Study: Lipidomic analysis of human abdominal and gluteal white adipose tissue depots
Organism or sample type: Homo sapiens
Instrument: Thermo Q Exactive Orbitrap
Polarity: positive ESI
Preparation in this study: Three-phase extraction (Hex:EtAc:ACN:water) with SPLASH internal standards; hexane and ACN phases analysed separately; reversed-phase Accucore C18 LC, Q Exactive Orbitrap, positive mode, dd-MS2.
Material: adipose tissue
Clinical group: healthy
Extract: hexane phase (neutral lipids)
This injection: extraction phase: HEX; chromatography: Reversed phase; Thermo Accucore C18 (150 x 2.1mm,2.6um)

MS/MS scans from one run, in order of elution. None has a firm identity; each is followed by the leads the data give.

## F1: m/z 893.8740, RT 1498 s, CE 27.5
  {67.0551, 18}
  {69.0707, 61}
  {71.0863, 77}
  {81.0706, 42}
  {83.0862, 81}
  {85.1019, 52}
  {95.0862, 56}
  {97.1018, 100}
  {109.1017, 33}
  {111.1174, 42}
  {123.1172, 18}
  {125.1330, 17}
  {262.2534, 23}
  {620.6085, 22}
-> Fragments with one fitting formula: 125.1330 C9H17+, 111.1174 C8H15+, 109.1017 C8H13+, 97.1018 C7H13+, 95.0862 C7H11+, 85.1019 C6H13+, 83.0862 C6H11+, 81.0706 C6H9+, 71.0863 C5H11+, 69.0707 C5H9+, 67.0551 C5H7+.

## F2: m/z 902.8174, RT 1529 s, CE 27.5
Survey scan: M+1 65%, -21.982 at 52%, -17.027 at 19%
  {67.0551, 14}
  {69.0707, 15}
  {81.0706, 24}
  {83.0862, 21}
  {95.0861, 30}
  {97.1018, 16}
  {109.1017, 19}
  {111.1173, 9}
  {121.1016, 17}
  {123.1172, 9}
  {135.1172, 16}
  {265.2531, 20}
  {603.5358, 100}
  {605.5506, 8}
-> Ion formula probably C55H109NNaO6+. This ion alone may not settle the call.
Fragment ions: 67.0551 C5H7+; 69.0707 C5H9+; 81.0706 C6H9+; 83.0862 C6H11+; 95.0861 C7H11+; 97.1018 C7H13+; 109.1017 C8H13+; 111.1173 C8H15+; 265.2531 C18H33O+; 603.5358 C37H72NaO4+; 605.5506 C37H74NaO4+

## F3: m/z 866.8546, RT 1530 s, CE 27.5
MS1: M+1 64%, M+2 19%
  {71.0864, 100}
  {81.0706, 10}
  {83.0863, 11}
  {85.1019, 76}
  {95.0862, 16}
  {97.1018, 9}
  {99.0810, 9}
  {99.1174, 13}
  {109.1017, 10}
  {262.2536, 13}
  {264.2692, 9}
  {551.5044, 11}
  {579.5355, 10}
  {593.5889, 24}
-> Ion formula probably C55H112NO5+.
Fragment ions: 71.0864 C5H11+; 81.0706 C6H9+; 83.0863 C6H11+; 85.1019 C6H13+; 95.0862 C7H11+; 97.1018 C7H13+; 99.0810 C6H11O+; 99.1174 C7H15+; 109.1017 C8H13+; 262.2536 C18H32N+; 264.2692 C18H34N+; 593.5889 C39H77O3+

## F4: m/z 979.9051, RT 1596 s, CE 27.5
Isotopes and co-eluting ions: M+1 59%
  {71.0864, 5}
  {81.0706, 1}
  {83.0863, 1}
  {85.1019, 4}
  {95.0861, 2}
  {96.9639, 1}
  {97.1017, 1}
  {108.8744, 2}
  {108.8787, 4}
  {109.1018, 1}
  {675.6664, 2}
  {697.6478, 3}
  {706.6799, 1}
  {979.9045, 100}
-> Fragments with one fitting formula: 109.1018 C8H13+, 97.1017 C7H13+, 95.0861 C7H11+, 85.1019 C6H13+, 83.0863 C6H11+, 81.0706 C6H9+, 71.0864 C5H11+.

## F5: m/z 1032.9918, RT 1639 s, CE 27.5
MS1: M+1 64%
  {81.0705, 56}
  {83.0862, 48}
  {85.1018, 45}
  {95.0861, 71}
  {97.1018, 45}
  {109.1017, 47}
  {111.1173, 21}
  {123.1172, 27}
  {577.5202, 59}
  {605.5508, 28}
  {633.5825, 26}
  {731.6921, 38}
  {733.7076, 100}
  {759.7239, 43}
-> Ion formula probably C66H130NO6+.
Fragment ions: 81.0705 C6H9+; 83.0862 C6H11+; 85.1018 C6H13+; 95.0861 C7H11+; 97.1018 C7H13+; 109.1017 C8H13+; 111.1173 C8H15+; 577.5202 C37H69O4+; 633.5825 C41H77O4+; 731.6921 C48H91O4+; 759.7239 C50H95O4+

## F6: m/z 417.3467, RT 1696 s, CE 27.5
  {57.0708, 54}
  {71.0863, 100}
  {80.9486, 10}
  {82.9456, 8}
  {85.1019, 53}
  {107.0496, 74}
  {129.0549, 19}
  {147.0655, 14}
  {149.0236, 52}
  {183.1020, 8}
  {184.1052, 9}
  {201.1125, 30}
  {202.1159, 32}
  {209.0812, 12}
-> Ion formula probably C24H46N2NaO2+. This ion alone may not settle the call. The spectrum may be mixed.
Fragment ions: 57.0708 C4H9+; 71.0863 C5H11+; 85.1019 C6H13+; 107.0496 C7H7O+

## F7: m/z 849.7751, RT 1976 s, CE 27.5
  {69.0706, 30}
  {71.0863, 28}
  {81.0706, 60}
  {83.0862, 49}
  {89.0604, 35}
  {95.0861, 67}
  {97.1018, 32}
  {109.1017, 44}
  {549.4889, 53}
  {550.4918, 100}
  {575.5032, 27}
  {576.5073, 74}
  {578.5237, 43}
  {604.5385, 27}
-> The ion is C53H102NO6+. Class: Glycerolipids. The selected precursor is its M+1 isotope peak.

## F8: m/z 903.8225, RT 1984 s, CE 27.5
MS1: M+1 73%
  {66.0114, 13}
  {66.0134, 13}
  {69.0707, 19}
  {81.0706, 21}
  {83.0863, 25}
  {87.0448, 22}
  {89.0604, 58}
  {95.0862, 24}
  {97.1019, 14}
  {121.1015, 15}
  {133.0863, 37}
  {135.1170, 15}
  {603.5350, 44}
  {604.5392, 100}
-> The ion is C57H108NO6+. Class: Glycerolipids. The selected precursor is its M+1 isotope peak.
